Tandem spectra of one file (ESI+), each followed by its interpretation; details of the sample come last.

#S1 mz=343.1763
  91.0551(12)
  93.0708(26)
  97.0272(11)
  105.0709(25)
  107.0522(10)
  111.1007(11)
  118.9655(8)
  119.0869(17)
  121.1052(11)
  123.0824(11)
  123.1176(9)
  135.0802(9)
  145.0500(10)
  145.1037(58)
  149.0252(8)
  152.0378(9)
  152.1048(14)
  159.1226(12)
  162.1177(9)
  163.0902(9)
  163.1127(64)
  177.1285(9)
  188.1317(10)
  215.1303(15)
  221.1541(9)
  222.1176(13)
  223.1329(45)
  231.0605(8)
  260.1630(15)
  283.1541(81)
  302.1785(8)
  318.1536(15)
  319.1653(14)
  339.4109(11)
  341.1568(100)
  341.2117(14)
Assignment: Ion formula probably C17H27O7+. This scan alone may not settle the call. Eluted at 2.9 min.

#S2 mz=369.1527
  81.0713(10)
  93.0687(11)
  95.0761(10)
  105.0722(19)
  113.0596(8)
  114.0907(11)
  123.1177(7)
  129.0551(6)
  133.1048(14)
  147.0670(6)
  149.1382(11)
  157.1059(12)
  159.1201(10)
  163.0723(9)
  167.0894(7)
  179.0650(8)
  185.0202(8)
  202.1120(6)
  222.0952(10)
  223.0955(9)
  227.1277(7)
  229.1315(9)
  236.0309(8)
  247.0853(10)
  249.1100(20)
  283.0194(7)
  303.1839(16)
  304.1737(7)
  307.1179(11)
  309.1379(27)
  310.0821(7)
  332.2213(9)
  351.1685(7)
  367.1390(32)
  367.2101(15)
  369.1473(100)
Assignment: Neutral losses: C3H9N to 310.0821, C6H10O4 to 223.0955. By mass alone: 123.1177 C9H15+, 81.0713 C6H9+. Eluted at 2.9 min.

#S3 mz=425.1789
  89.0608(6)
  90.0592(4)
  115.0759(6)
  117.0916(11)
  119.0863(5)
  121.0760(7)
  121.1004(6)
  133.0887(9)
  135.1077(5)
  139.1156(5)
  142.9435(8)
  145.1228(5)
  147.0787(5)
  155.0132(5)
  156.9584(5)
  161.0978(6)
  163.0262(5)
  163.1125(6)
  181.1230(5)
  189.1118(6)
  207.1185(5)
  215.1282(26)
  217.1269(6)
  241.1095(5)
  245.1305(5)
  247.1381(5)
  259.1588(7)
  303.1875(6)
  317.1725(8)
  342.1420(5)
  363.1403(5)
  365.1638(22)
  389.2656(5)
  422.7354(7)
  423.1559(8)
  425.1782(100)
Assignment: Ion formula probably C19H30NaO9+. This scan alone may not settle the call. (p = 0.66). Eluted at 2.9 min.
Fragment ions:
m/z 89.0608 C4H9O2+
m/z 115.0759 C6H11O2+
m/z 117.0916 C6H13O2+
m/z 119.0863 C9H11+
m/z 145.1228 C8H17O2+
m/z 147.0787 C8H12NaO+
m/z 161.0978 C11H13O+
m/z 163.1125 C11H15O+
m/z 181.1230 C11H17O2+
m/z 207.1185 C16H15+
m/z 241.1095 C12H17O5+ (C7H13NaO4 lost)
m/z 317.1725 C17H26NaO4+ (C2H4O5 lost)
m/z 365.1638 C19H25O7+ (H5NaO2 lost)
m/z 425.1782 C19H30NaO9+ precursor

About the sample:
Sample origin: Homo sapiens
Acquired on: maXis
Material: feces (swab extract)
Method: RP C18 LC-MS/MS positive, maXis qTOF
Extract: 90% ethanol
Study: AMG 500 antibiotics 09222016
Accession: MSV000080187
